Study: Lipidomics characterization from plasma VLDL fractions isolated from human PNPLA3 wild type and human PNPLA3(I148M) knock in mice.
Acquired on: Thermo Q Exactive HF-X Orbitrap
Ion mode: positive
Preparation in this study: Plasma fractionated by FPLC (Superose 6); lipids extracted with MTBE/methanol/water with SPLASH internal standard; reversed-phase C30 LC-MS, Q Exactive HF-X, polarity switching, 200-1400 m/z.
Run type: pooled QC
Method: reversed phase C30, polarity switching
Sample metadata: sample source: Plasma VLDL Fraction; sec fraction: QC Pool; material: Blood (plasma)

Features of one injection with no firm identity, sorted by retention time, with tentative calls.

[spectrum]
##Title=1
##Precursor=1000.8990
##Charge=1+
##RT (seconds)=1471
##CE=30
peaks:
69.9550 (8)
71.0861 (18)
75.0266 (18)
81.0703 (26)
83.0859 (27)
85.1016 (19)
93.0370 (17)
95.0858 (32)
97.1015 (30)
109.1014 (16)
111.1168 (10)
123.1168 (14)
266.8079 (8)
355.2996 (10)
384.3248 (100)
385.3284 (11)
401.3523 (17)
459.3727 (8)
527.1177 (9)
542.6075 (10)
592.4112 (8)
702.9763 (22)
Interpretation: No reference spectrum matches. No formula scored well. By mass alone: 123.1168 C9H15+, 111.1168 C8H15+, 109.1014 C8H13+, 97.1015 C7H13+, 95.0858 C7H11+, 85.1016 C6H13+, 83.0859 C6H11+, 81.0703 C6H9+, 71.0861 C5H11+.

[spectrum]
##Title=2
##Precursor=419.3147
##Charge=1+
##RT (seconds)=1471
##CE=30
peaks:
56.0842 (12)
57.0705 (55) C4H9+
71.0861 (100) C5H11+
85.1017 (57) C6H13+
97.0912 (12)
97.1014 (30) C7H13+
111.1169 (13) C8H15+
149.0230 (67) C8H5O3+
161.9820 (14)
198.0358 (13)
224.7734 (12)
Interpretation: Ion C26H43O4+, likely [M+H]+ of C26H42O4; structure open. Class: Benzene and substituted derivatives. (p = 0.95).
Structure candidates for C26H42O4 [M+H]+, most likely first: Diisononyl phthalate, CC(C)CCCCCCOC(=O)c1ccccc1C(=O)OCCCCCCC(C)C: 0.30 | Bis(3,5,5-trimethylhexyl) phthalate, CC(CCOC(=O)c1ccccc1C(=O)OCCC(C)CC(C)(C)C)CC(C)(C)C: 0.08 | Maxacalcitol, C=C1C(=CC=C2CCCC3(C)C2CCC3C(C)OCCC(C)(C)O)CC(O)CC1O: 0.06 | bis(2,4-dimethylheptyl) benzene-1,2-dicarboxylate, CCCC(C)CC(C)COC(=O)c1ccccc1C(=O)OCC(C)CC(C)CCC: 0.04 | CC(C)CCCCCCCOC(=O)c1ccccc1C(=O)OCCCCCC(C)C: 0.03 | not listed: 0.49

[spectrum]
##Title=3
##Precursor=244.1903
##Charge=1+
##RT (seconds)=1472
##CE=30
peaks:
67.0547 (27) C5H7+
69.9237 (21)
81.0704 (46) C6H9+
83.0859 (47) C6H11+
90.9770 (39)
95.0857 (33) C7H11+
95.9906 (20)
97.0652 (22) C6H9O+
97.1014 (72) C7H13+
107.9669 (83)
134.9290 (18)
145.1416 (21)
154.1225 (24) C9H16NO+ (C4H10O2 lost)
163.1479 (73) C12H19+ (CH7NO3 lost)
171.1493 (24)
180.1747 (32) C12H22N+ (CH2O2 + H2O lost)
181.1585 (51) C12H21O+ (CH5NO2 lost)
184.1329 (22) C10H18NO2+ (C3H8O lost)
209.1523 (24)
211.8159 (21)
226.1793 (100)
Interpretation: Ion C13H26NO3+, likely [M+H]+ of C13H25NO3; structure open. (p = 0.87).
Structure candidates for C13H25NO3 [M+H]+, most likely first: 12-formamidododecanoic acid, O=CNCCCCCCCCCCCC(=O)O: 0.07 | N-Undecanoylglycine, CCCCCCCCCCC(=O)NCC(=O)O: 0.07 | 13-amino-13-oxotridecanoic acid, NC(=O)CCCCCCCCCCCC(=O)O (in silico): 0.03 | not listed: 0.83

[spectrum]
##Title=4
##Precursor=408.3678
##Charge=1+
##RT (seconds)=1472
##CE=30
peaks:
81.0190 (37) CH5O4+
89.0600 (100)
133.0856 (54)
148.0653 (13)
165.9717 (12)
187.0955 (12)
195.1225 (35) C8H19O5+
197.0405 (11)
250.1779 (28)
252.9365 (11)
253.2999 (11)
328.1337 (13)
Interpretation: Ion formula probably C22H50NO5+. This spectrum alone may not be enough to confirm it. (p = 0.71).
Structure candidates for C22H46O5 [M+NH4]+, most likely first: 2-[2-[2-(2-tetradecoxyethoxy)ethoxy]ethoxy]ethanol, CCCCCCCCCCCCCCOCCOCCOCCOCCO: 0.19 | not listed: 0.81

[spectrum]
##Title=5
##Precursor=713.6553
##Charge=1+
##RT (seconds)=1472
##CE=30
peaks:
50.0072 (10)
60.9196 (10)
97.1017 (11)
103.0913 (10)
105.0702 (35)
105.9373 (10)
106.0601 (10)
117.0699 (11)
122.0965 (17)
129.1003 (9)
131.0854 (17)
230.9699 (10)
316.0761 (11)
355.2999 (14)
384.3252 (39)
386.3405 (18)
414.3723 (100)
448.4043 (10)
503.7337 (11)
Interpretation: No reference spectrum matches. No formula scored well. By mass alone: 131.0854 C10H11+, 122.0965 C8H12N+, 117.0699 C9H9+, 105.0702 C8H9+, 97.1017 C7H13+.

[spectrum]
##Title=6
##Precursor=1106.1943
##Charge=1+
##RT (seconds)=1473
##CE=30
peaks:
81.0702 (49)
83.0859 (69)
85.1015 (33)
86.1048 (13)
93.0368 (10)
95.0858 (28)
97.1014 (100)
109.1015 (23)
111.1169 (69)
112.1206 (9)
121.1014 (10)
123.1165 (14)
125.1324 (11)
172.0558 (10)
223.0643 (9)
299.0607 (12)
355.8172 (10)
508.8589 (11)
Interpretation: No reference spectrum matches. No formula scored well. By mass alone: 125.1324 C9H17+, 123.1165 C9H15+, 121.1014 C9H13+, 111.1169 C8H15+, 109.1015 C8H13+, 97.1014 C7H13+, 95.0858 C7H11+, 85.1015 C6H13+, 83.0859 C6H11+, 81.0702 C6H9+.

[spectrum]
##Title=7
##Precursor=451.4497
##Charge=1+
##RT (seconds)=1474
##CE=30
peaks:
55.0547 (20) C4H7+
57.0705 (34) C4H9+
64.0824 (15)
69.0704 (48) C5H9+
71.0860 (33) C5H11+
75.0265 (33)
81.0703 (52) C6H9+
83.0860 (51) C6H11+
85.1016 (22) C6H13+
93.0371 (20)
95.0858 (59) C7H11+
97.1014 (51) C7H13+
101.9783 (14)
109.1014 (33) C8H13+
111.1169 (17) C8H15+
121.1014 (18) C9H13+
157.0477 (18)
159.8606 (17)
210.7879 (32)
210.7985 (77)
210.8132 (100)
285.8188 (18)
Interpretation: Ion formula probably C30H59O2+. (p = 0.74).
Structure candidates for C30H60O3 [M+H-H2O]+, most likely first: 23-hydroxytriacontanoic acid, CCCCCCCC(O)CCCCCCCCCCCCCCCCCCCCCC(=O)O: 0.07 | not listed: 0.93

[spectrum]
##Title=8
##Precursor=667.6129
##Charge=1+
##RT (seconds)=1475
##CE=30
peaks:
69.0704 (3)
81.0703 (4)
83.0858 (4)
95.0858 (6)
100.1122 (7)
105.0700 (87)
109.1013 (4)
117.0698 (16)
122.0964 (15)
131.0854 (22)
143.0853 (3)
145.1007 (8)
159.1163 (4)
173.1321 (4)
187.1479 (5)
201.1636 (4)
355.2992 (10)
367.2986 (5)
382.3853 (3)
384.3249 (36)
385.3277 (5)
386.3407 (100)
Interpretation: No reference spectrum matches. No formula scored well. By mass alone: 131.0854 C10H11+, 122.0964 C8H12N+, 117.0698 C9H9+, 105.0700 C8H9+, 100.1122 C6H14N+, 95.0858 C7H11+.

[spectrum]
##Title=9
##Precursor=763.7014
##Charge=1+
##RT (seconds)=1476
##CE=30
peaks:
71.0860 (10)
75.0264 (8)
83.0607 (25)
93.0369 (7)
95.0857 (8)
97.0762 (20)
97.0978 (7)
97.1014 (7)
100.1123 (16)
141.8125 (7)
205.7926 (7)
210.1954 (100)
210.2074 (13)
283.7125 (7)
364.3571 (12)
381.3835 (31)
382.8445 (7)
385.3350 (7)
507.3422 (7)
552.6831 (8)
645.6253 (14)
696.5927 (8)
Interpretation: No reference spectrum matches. No formula scored well. By mass alone: 100.1123 C6H14N+, 97.1014 C7H13+, 97.0762 C5H9N2+, 95.0857 C7H11+, 83.0607 C4H7N2+, 71.0860 C5H11+.

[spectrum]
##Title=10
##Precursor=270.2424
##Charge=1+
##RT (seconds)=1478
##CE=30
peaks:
63.9200 (24)
69.0704 (28) C5H9+
70.0417 (24)
71.0859 (28) C5H11+
72.0070 (25)
83.0859 (47) C6H11+
95.0858 (81) C7H11+
97.1015 (26) C7H13+
98.9776 (21)
104.1260 (23)
105.9589 (25)
109.1014 (55) C8H13+
133.1224 (24) C7H17O2+
158.1538 (43) C9H20NO+
175.1476 (69) C13H19+ (C3H13NO2 lost)
193.1586 (34) C13H21O+ (C3H11NO lost)
213.0342 (25)
213.0467 (100)
213.0608 (57)
214.0457 (27)
Interpretation: The ion is C16H32NO2+. (p = 0.91).
Structure candidates for C16H28O2 [M+NH4]+, most likely first: Cioteronel, CCC(CCCCC1CCC2CC(=O)CC12)OC: 0.28 | not listed: 0.72

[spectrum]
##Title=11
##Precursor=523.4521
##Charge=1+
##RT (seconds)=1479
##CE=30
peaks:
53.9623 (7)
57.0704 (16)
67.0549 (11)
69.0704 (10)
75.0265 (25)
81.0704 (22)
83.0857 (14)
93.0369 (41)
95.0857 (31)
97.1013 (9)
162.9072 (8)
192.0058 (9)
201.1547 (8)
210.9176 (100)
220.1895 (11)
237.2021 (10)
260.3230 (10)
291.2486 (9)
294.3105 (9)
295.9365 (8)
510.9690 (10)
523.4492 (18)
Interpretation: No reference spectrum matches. No formula scored well. By mass alone: 97.1013 C7H13+, 95.0857 C7H11+, 83.0857 C6H11+, 81.0704 C6H9+, 69.0704 C5H9+, 57.0704 C4H9+.

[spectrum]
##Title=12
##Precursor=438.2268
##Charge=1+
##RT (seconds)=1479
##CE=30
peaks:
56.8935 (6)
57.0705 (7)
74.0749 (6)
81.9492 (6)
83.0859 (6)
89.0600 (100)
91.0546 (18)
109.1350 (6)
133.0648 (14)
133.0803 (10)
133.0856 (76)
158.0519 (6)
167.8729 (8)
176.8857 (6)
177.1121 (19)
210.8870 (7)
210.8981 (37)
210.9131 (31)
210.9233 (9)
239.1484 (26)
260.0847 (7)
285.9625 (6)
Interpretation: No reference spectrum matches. No formula scored well. By mass alone: 133.0856 C6H13O3+, 91.0546 C7H7+, 89.0600 C4H9O2+, 83.0859 C6H11+. Commonly read as 133.0856 (polyethylene glycol unit), 91.0546 (benzyl or tropylium), 89.0600 (polyethylene glycol unit), though other structures fit. The spectrum may be mixed.

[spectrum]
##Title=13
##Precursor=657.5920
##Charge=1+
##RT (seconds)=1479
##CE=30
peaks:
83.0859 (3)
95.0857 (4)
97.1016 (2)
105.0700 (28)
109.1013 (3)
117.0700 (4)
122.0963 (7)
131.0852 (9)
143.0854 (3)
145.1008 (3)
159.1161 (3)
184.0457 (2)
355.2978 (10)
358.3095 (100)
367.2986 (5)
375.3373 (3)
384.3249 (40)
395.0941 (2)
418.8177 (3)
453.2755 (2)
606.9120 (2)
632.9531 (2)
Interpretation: Ion formula probably C42H77N2O3+.

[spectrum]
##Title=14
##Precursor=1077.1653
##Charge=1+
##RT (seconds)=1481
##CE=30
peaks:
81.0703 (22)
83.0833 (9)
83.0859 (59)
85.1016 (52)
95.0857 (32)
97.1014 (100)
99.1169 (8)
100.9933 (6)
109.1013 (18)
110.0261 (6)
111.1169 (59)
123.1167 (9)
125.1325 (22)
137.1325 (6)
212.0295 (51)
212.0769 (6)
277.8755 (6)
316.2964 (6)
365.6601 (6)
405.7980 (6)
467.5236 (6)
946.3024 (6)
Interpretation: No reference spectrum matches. No formula scored well. By mass alone: 137.1325 C10H17+, 125.1325 C9H17+, 123.1167 C9H15+, 111.1169 C8H15+, 109.1013 C8H13+, 99.1169 C7H15+, 97.1014 C7H13+, 95.0857 C7H11+, 85.1016 C6H13+, 83.0859 C6H11+, 81.0703 C6H9+.

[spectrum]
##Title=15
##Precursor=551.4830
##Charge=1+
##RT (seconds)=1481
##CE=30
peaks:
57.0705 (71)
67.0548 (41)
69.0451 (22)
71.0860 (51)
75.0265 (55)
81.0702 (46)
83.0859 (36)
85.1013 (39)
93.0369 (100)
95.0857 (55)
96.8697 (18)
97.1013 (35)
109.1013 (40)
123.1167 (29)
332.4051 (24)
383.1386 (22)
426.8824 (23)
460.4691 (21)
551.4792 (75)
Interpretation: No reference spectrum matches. No formula scored well. By mass alone: 123.1167 C9H15+, 109.1013 C8H13+, 97.1013 C7H13+, 95.0857 C7H11+, 85.1013 C6H13+, 83.0859 C6H11+, 81.0702 C6H9+, 71.0860 C5H11+, 69.0451 C3H5N2+, 67.0548 C5H7+.

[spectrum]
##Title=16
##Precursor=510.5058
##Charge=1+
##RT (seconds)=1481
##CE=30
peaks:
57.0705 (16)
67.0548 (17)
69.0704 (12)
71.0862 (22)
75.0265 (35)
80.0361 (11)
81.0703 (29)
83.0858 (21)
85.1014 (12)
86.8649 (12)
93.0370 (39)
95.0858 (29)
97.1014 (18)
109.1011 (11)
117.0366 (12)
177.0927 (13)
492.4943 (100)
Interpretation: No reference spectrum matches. No formula scored well. By mass alone: 109.1011 C8H13+, 97.1014 C7H13+, 95.0858 C7H11+, 85.1014 C6H13+, 83.0858 C6H11+, 81.0703 C6H9+, 69.0704 C5H9+. The spectrum may be mixed.

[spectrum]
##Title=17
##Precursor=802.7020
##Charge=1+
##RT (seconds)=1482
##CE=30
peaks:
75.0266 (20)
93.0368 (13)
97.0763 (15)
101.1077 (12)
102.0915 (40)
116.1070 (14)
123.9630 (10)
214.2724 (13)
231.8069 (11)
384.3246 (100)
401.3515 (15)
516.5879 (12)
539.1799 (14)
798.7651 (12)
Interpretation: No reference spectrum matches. No formula scored well. By mass alone: 116.1070 C6H14NO+, 102.0915 C5H12NO+, 101.1077 C5H13N2+, 97.0763 C5H9N2+.

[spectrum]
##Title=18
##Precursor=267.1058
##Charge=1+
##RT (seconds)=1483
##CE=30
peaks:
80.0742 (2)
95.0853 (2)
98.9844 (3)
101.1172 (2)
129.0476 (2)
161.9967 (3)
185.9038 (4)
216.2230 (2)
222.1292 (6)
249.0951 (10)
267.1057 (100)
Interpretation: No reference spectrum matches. No formula scored well. Precursor loses H2O to 249.0951. By mass alone: 95.0853 C7H11+.

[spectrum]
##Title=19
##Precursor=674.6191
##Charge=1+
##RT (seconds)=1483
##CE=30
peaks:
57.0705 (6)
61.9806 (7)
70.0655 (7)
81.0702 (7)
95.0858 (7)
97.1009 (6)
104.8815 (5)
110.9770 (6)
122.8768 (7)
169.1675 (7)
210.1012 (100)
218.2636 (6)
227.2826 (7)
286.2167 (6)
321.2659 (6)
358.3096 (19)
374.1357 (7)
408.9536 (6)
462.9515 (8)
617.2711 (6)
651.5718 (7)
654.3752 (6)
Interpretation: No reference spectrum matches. Candidate ion formulas, none certain: C40H85NO4P+, score 0.14. By mass alone: 97.1009 C7H13+, 95.0858 C7H11+, 81.0702 C6H9+, 70.0655 C4H8N+.

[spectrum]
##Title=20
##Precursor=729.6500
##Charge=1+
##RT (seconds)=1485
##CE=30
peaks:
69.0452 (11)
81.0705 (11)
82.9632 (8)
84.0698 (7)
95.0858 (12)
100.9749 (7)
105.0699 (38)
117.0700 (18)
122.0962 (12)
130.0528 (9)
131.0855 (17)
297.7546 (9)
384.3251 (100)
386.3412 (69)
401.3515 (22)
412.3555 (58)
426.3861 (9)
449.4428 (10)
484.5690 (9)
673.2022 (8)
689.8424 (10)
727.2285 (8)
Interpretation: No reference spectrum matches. No formula scored well. By mass alone: 131.0855 C10H11+, 122.0962 C8H12N+, 117.0700 C9H9+, 105.0699 C8H9+, 95.0858 C7H11+, 69.0452 C3H5N2+.

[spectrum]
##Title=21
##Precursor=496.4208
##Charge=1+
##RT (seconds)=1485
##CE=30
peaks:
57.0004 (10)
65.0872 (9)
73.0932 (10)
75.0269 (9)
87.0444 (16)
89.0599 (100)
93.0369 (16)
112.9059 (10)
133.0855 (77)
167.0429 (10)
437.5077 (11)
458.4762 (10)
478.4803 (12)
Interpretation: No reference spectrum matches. No formula scored well. By mass alone: 89.0599 C4H9O2+, 87.0444 C4H7O2+. Commonly read as 89.0599 (polyethylene glycol unit), though other structures fit.

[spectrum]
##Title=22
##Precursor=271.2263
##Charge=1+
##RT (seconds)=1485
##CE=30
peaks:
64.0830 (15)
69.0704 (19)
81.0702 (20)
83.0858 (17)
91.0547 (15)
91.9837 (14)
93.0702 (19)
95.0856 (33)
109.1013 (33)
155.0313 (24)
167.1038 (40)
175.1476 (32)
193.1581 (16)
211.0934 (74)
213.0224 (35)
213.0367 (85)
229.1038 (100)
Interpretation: Ion formula probably C16H31O3+. This spectrum alone may not be enough to confirm it. The spectrum may be mixed.
